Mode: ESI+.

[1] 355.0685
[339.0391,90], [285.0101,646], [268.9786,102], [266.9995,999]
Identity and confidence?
Likely siloxane background ion. Eluted at 1.1 min.

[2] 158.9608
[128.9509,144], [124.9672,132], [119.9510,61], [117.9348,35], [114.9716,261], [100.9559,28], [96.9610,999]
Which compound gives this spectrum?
Likely inorganic or metal-containing ion. Eluted at 0.7 min.

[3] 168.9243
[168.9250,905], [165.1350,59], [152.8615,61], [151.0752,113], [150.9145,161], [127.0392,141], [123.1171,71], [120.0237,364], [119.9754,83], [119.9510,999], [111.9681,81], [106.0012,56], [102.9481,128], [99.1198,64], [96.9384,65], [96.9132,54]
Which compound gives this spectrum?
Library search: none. Formula: undetermined. Precursor loses H2O to 150.9145. Eluted at 1.0 min.

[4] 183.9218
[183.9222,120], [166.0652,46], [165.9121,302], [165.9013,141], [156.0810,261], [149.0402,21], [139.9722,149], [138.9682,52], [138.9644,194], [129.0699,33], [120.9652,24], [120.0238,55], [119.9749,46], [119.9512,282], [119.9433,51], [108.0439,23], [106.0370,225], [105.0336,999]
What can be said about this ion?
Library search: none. Formula: undetermined. Precursor loses H2O to 165.9121. Eluted at 0.3 min.

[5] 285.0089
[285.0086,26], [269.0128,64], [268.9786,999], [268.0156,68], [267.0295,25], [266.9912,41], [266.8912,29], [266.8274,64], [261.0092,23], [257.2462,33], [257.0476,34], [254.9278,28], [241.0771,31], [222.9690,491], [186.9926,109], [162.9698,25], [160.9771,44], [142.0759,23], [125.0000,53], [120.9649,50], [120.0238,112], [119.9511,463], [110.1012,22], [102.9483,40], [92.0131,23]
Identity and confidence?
Likely inorganic or metal-containing ion. Eluted at 0.2 min.

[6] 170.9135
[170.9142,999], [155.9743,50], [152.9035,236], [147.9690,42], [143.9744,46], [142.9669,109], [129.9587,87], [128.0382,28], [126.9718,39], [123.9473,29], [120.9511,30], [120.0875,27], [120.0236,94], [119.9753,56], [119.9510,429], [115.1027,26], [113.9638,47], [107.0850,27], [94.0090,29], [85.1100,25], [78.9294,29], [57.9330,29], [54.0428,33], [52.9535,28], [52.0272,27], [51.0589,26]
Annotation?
Likely inorganic or metal-containing ion. Eluted at 0.6 min.

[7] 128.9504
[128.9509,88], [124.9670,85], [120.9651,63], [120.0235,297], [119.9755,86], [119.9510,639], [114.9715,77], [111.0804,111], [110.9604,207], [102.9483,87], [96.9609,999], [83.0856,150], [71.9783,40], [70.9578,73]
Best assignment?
C2H3Cl2O2+; most likely C2H2Cl2O2 as [M+H]+. No structure assigned. Much of the strong signal is not assigned to this ion. Eluted at 0.7 min.

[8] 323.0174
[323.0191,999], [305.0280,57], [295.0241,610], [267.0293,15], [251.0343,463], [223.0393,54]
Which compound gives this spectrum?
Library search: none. Ranked ion formulas (unconfirmed): C9H11N2O9S+ (90% of fragment height). Precursor loses CO to 295.0241. Eluted at 0.4 min.

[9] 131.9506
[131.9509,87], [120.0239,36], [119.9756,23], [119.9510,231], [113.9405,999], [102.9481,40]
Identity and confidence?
Likely inorganic or metal-containing ion. Eluted at 0.5 min.

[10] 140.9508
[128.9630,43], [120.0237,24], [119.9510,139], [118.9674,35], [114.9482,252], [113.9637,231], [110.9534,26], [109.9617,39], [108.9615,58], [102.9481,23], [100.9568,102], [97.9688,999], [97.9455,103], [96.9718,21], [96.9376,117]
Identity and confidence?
Likely inorganic or metal-containing ion. Eluted at 0.7 min.

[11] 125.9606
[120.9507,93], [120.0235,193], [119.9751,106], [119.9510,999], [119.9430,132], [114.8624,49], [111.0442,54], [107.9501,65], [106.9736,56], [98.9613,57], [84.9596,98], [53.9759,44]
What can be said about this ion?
Likely inorganic or metal-containing ion. Eluted at 0.9 min.

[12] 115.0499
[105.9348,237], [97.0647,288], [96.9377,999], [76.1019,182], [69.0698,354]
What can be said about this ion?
C4H7N2O2+; most likely C4H6N2O2 as [M+H]+. No structure assigned. Much of the strong signal is not assigned to this ion. Eluted at 0.5 min.

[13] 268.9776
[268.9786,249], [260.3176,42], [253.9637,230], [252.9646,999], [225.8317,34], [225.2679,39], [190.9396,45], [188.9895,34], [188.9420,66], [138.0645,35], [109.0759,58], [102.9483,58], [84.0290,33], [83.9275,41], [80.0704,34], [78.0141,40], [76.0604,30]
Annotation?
Likely inorganic or metal-containing ion. Eluted at 0.2 min.

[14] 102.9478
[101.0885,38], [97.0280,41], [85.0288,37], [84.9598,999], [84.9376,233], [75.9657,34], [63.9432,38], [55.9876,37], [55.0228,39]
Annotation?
Likely inorganic or metal-containing ion. Eluted at 0.3 min.

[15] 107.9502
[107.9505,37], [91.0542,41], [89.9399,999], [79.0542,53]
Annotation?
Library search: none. Formula: undetermined. Precursor loses H2O to 89.9399. Eluted at 0.1 min.

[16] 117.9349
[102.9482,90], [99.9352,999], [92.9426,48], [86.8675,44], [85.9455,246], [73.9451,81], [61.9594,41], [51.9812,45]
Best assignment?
Likely inorganic or metal-containing ion. Eluted at 0.2 min.

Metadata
Source given for the study: environmental samples
Instrument: LTQ Orbitrap Velos Pro
Preparation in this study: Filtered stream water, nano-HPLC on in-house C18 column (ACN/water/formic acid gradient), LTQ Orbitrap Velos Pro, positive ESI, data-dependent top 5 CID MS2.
Time: day 21
Microcosm type: biotic
Health: hydraulic fracturing impacted
Setting: Laurel stream
Treatment: DBNPA biocide
Material: stream water
Dataset: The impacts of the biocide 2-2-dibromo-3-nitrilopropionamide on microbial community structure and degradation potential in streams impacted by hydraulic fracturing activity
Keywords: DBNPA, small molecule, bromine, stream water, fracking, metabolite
